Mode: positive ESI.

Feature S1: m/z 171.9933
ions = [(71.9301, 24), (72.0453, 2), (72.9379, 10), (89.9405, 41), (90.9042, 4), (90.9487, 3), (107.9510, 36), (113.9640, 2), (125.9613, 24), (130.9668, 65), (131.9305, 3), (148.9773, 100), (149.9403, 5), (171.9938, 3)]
Likely inorganic or metal-containing ion. (p = 0.80). RT 16.3 min.

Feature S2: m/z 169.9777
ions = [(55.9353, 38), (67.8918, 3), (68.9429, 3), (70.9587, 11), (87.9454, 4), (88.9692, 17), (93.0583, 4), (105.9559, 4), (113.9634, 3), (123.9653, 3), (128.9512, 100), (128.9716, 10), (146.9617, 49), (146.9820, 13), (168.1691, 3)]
Likely inorganic or metal-containing ion. (p = 0.80). RT 16.3 min.

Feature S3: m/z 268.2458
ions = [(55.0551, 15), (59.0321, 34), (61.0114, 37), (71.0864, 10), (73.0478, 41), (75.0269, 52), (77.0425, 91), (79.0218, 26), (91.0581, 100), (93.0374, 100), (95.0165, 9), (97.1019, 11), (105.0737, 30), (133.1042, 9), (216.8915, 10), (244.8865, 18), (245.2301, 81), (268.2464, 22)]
Low-mass fragments fit 55.0551 C4H7+. No confident formula. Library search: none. RT 16.3 min.

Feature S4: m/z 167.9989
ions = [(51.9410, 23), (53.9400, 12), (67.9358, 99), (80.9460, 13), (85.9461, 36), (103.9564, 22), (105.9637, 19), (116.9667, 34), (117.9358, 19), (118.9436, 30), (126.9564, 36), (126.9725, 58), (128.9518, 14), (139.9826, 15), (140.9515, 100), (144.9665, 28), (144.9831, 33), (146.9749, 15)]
Likely inorganic or metal-containing ion. (p = 0.80). RT 16.3 min.

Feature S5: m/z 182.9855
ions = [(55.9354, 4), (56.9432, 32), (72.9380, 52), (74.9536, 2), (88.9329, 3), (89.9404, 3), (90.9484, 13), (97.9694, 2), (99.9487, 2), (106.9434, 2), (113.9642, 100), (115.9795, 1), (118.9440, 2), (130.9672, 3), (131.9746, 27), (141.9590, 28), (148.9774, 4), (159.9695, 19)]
Likely inorganic or metal-containing ion. (p = 0.80). RT 16.3 min.

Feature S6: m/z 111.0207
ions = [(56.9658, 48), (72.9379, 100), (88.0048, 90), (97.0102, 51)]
Tentative composition C2H8O3P+. A better scan would help confirm this. Some main peaks are unassigned, so the spectrum may be mixed. RT 16.4 min.

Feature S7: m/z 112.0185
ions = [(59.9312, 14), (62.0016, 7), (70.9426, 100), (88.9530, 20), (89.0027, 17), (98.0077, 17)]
Likely inorganic or metal-containing ion. A better scan would help confirm this. (p = 0.77). RT 16.4 min.

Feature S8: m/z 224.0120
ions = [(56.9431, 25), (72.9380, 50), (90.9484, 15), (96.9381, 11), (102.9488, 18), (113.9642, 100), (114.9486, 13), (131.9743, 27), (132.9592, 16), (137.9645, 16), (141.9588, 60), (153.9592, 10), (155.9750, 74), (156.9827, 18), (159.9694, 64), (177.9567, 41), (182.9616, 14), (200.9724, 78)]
Likely inorganic or metal-containing ion. (p = 0.80). RT 16.4 min.

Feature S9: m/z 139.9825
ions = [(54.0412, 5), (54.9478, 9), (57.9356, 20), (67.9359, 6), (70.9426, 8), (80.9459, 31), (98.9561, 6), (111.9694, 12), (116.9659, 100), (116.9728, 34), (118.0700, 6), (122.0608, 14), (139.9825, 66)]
Likely inorganic or metal-containing ion. (p = 0.80). RT 16.4 min.

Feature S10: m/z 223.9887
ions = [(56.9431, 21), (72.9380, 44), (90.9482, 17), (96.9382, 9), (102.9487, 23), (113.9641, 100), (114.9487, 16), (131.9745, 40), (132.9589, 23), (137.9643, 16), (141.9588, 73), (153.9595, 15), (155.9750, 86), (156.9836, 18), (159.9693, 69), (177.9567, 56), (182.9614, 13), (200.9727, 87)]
Likely inorganic or metal-containing ion. (p = 0.80). RT 16.4 min.

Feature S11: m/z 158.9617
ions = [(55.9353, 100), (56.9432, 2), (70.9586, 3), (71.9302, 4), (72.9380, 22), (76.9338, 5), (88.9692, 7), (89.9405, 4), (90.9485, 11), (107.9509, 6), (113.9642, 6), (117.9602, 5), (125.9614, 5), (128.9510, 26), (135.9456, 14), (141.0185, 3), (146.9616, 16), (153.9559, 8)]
Likely inorganic or metal-containing ion. (p = 0.80). RT 16.4 min.

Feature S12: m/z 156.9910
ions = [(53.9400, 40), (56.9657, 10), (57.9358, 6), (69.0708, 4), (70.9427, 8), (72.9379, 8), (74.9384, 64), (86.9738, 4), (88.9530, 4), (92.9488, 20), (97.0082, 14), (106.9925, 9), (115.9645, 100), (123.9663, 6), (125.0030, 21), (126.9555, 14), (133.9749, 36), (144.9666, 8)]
Likely inorganic or metal-containing ion. (p = 0.80). RT 16.4 min.

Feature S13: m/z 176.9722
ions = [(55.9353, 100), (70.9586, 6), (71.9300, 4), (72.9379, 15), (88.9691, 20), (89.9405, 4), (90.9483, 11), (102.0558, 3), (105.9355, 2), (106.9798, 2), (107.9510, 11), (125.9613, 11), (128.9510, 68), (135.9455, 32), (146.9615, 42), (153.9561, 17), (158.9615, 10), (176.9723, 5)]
Likely inorganic or metal-containing ion. (p = 0.80). RT 16.4 min.

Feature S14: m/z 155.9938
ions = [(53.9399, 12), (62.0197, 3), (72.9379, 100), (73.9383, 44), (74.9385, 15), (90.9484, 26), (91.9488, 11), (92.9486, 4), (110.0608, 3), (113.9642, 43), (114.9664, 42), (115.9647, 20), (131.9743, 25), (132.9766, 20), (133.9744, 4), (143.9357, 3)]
Likely inorganic or metal-containing ion. (p = 0.80). RT 16.4 min.

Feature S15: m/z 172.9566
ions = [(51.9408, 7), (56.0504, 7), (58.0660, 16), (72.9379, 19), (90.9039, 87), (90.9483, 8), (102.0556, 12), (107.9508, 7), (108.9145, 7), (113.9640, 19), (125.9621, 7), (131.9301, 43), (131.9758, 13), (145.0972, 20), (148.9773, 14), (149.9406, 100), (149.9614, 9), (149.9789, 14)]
Likely inorganic or metal-containing ion. (p = 0.80). RT 16.4 min.

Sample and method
Sample origin: Mus musculus domesticus
Instrument: Q Exactive
Sample metadata: material: serum
Dataset: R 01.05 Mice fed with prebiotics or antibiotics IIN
